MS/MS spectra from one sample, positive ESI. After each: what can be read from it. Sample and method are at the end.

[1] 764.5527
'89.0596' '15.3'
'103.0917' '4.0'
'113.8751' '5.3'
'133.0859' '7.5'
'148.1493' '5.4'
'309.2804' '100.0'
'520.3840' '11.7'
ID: By mass alone: 133.0859 C6H13O3+, 89.0596 C4H9O2+. Commonly read as 89.0596 (polyethylene glycol unit), though other structures fit. Observed at 717 s.

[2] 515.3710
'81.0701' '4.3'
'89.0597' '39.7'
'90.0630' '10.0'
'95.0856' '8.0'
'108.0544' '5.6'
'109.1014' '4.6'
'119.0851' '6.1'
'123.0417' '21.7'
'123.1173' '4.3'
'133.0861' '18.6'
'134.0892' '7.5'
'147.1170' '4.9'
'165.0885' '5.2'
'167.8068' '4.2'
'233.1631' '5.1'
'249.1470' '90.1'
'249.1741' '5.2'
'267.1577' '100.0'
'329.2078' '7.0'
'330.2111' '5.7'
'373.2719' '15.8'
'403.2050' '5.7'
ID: By mass alone: 133.0861 C6H13O3+, 119.0851 C9H11+, 95.0856 C7H11+, 89.0597 C4H9O2+. Commonly read as 133.0861 (polyethylene glycol unit), 89.0597 (polyethylene glycol unit), though other structures fit. Observed at 710 s.

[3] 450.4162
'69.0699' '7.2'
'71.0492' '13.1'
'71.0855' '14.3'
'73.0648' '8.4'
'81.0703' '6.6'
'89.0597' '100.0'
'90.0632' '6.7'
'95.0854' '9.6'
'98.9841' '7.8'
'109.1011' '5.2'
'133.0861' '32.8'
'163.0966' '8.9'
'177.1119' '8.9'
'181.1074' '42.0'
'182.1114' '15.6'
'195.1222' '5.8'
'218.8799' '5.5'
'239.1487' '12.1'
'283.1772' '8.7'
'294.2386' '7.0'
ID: Main product ions: 181.1074 C7H17O5+, 95.0854 C7H11+, 71.0855 C5H11+, 71.0492 C4H7O+. Tentative composition C25H56NO5+. Observed at 712 s.

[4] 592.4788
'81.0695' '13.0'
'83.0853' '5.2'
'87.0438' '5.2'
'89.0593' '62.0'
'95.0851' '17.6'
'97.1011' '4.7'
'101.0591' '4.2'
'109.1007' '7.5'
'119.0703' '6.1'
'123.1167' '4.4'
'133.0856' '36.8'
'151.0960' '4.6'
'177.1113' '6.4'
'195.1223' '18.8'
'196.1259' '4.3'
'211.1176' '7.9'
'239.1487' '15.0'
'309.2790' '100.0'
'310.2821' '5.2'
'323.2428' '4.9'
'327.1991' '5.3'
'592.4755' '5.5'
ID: Tentative composition C32H66NO8+. Observed at 699 s.

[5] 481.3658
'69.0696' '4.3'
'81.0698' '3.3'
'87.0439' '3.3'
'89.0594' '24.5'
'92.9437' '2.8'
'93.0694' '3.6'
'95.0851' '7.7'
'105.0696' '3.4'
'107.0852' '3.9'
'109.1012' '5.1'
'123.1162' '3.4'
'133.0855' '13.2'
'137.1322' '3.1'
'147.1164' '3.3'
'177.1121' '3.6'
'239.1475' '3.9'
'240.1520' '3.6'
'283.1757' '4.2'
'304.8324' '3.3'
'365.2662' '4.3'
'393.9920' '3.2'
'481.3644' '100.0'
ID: By mass alone: 109.1012 C8H13+, 107.0852 C8H11+, 95.0851 C7H11+, 89.0594 C4H9O2+, 69.0696 C5H9+. Commonly read as 89.0594 (polyethylene glycol unit), though other structures fit. Ranked ion formulas (unconfirmed): C25H54O6P+, score 0.40. Observed at 709 s.

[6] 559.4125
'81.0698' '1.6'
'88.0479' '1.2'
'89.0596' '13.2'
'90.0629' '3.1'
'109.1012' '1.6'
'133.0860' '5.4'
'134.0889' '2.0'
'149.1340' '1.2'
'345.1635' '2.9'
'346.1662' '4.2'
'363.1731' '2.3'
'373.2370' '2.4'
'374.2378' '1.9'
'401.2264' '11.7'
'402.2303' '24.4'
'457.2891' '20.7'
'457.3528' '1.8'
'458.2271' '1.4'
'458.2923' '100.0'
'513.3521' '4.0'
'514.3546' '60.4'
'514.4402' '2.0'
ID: Losses from the precursor: C2H7N to 514.3546. By mass alone: 133.0860 C6H13O3+, 89.0596 C4H9O2+. Ranked ion formulas (unconfirmed): C33H55N2O5+, score 0.18. Observed at 737 s.

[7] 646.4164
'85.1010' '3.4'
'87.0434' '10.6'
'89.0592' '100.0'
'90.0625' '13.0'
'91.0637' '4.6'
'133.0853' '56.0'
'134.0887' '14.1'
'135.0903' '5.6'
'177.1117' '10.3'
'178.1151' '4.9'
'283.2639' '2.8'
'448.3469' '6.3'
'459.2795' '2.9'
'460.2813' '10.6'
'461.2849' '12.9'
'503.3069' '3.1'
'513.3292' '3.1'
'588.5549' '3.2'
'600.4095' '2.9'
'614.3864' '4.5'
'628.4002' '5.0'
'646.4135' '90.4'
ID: Tentative composition C33H60NO11+. Observed at 719 s.

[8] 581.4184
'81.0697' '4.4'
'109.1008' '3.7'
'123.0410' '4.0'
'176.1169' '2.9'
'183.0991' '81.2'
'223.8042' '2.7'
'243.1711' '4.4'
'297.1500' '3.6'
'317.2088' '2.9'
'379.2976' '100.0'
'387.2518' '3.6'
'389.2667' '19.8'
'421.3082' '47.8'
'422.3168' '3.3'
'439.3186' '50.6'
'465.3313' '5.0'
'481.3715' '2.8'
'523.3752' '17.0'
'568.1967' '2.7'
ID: Ranked ion formulas (unconfirmed): C35H58NaO5+, score 0.20. Observed at 688 s.

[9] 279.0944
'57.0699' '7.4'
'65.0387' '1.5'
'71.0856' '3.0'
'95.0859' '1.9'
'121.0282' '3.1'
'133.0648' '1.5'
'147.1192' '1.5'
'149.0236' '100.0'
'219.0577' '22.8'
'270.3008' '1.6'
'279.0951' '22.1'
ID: The ion is C18H16OP+. Some main peaks are unassigned, so the spectrum may be mixed. Observed at 718 s.

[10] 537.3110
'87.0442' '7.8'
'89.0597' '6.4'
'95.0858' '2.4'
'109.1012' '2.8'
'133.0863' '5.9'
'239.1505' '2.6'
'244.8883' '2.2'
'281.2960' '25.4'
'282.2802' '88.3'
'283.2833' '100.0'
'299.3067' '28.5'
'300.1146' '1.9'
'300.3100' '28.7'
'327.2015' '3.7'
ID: Tentative composition C31H47NaO4P+. This ion alone may not settle the call. Some main peaks are unassigned, so the spectrum may be mixed. Observed at 702 s.

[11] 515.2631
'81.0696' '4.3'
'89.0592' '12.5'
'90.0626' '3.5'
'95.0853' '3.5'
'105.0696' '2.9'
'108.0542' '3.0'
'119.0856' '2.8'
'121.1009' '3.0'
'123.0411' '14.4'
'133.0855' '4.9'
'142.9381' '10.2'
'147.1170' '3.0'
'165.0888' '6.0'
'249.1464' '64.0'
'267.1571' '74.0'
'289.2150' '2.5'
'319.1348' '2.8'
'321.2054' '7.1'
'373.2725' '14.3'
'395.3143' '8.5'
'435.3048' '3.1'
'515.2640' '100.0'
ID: Tentative composition C27H40NaO8+. Observed at 714 s.

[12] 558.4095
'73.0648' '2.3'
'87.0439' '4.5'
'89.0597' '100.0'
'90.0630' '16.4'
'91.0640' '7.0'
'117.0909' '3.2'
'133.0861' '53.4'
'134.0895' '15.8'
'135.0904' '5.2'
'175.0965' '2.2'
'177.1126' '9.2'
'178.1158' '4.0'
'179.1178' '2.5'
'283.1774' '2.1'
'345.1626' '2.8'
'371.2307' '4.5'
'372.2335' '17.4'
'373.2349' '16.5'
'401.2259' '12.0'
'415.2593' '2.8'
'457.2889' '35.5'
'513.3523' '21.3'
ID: Losses from the precursor: C2H7N to 513.3523. By mass alone: 133.0861 C6H13O3+, 89.0597 C4H9O2+. Commonly read as 133.0861 (polyethylene glycol unit), 89.0597 (polyethylene glycol unit), though other structures fit. Observed at 738 s.

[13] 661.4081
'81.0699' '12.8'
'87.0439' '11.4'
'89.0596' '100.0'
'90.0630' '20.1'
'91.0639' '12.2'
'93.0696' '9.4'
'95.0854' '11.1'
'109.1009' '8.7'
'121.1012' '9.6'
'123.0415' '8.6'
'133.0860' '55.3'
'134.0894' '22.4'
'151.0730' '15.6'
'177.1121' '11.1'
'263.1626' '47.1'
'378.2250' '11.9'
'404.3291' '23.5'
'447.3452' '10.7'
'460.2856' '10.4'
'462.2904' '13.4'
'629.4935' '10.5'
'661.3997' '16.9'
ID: By mass alone: 133.0860 C6H13O3+, 95.0854 C7H11+, 89.0596 C4H9O2+, 87.0439 C4H7O2+, 81.0699 C6H9+. Commonly read as 133.0860 (polyethylene glycol unit), 89.0596 (polyethylene glycol unit), though other structures fit. Observed at 714 s.

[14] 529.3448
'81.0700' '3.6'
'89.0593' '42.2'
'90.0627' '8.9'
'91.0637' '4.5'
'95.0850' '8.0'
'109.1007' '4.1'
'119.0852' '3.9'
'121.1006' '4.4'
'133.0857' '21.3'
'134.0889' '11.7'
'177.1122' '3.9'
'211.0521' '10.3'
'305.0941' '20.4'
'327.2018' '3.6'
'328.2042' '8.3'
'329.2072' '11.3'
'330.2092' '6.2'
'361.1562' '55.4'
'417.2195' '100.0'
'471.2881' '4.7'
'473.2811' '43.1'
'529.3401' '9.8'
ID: Losses from the precursor: C4H8 to 473.2811. By mass alone: 95.0850 C7H11+, 89.0593 C4H9O2+. Commonly read as 89.0593 (polyethylene glycol unit), though other structures fit. Observed at 711 s.

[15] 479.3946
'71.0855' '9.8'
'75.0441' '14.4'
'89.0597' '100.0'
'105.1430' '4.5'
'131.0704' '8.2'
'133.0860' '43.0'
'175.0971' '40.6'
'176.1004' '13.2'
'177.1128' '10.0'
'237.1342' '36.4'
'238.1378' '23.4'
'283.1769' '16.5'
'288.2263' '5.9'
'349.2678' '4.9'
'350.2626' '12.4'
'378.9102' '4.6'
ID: Fragments: 237.1342 C10H21O6+, 175.0971 C8H15O4+, 131.0704 C6H11O3+, 75.0441 C3H7O2+, 71.0855 C5H11+. Tentative composition C26H55O7+. Observed at 717 s.
Chance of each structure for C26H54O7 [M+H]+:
3,6,9,12,15,18-Hexaoxadotriacontan-1-ol, CCCCCCCCCCCCCCOCCOCCOCCOCCOCCOCCO, p=0.14
not listed, p=0.86

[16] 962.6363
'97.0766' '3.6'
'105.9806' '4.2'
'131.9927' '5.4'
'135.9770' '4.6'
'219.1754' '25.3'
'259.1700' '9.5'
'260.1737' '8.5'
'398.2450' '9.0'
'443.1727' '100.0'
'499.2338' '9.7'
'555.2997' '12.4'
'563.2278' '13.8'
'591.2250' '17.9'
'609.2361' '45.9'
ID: Assigned ions: 563.2278 C32H35O9+, 219.1754 C15H23O+. Tentative composition C57H88NO11+. Observed at 716 s.

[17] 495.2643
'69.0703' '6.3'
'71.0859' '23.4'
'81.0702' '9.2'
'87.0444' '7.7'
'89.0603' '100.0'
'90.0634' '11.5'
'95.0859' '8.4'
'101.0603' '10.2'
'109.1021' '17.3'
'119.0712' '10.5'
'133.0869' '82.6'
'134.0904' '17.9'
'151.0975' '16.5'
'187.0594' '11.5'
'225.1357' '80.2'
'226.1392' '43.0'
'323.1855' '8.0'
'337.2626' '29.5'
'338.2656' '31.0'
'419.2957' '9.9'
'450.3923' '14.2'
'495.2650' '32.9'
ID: By mass alone: 101.0603 C5H9O2+, 95.0859 C7H11+, 89.0603 C4H9O2+, 81.0702 C6H9+, 71.0859 C5H11+. Commonly read as 89.0603 (polyethylene glycol unit), though other structures fit. Observed at 691 s.

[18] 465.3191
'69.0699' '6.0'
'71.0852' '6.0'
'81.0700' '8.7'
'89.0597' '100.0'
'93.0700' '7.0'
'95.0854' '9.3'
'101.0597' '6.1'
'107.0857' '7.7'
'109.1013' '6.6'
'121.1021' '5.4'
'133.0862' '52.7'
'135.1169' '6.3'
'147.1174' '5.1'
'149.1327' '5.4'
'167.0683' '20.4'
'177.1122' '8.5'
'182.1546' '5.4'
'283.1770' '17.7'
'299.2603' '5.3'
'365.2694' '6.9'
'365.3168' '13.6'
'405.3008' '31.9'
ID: By mass alone: 133.0862 C6H13O3+, 107.0857 C8H11+, 95.0854 C7H11+, 89.0597 C4H9O2+, 81.0700 C6H9+. Commonly read as 133.0862 (polyethylene glycol unit), 89.0597 (polyethylene glycol unit), though other structures fit. Observed at 695 s.

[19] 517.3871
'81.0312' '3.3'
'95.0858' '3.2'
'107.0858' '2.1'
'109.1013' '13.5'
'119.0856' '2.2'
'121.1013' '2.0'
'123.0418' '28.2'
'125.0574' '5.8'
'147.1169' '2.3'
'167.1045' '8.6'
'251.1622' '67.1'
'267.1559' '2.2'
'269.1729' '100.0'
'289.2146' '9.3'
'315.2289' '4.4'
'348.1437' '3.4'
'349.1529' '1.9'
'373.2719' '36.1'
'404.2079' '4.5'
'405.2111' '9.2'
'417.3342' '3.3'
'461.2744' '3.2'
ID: By mass alone: 109.1013 C8H13+. Ranked ion formulas (unconfirmed): C30H54NaO5+, score 0.08. Observed at 703 s.

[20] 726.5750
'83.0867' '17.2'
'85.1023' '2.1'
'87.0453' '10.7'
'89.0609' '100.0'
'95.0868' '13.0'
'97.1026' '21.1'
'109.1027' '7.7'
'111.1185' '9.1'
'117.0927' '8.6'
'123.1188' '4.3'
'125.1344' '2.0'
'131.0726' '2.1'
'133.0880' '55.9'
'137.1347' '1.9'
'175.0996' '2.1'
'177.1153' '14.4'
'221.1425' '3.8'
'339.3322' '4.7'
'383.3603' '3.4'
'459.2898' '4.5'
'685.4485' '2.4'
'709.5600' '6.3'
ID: The ion is C38H80NO11+. This scan alone may not settle the call. Observed at 725 s.

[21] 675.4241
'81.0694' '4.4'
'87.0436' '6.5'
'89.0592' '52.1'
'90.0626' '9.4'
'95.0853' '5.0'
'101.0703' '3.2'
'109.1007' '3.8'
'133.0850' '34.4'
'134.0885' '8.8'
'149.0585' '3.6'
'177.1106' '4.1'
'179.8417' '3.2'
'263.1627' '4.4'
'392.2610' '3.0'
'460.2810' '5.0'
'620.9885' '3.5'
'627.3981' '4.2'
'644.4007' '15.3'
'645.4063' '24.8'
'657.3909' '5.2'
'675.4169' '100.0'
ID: By mass alone: 109.1007 C8H13+, 95.0853 C7H11+, 89.0592 C4H9O2+, 87.0436 C4H7O2+, 81.0694 C6H9+. Commonly read as 89.0592 (polyethylene glycol unit), though other structures fit. Observed at 711 s.

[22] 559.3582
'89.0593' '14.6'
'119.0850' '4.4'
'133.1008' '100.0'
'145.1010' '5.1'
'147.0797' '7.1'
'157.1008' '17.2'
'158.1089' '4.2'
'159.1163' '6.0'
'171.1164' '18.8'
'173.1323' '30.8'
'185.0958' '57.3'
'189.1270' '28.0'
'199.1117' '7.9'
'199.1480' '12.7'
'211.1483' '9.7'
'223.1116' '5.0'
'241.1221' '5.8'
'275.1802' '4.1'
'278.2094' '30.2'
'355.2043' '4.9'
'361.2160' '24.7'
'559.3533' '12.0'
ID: By mass alone: 173.1323 C13H17+, 171.1164 C13H15+, 157.1008 C12H13+, 133.1008 C10H13+, 89.0593 C4H9O2+. Observed at 709 s.

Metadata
Organism or sample type: Streptomyces coelicolor
Acquired on: Orbitrap ID-X
Preparation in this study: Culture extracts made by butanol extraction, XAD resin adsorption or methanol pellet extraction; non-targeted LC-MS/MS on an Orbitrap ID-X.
Method: Orbitrap ID-X LC-MS/MS
Extract: butanol
Study: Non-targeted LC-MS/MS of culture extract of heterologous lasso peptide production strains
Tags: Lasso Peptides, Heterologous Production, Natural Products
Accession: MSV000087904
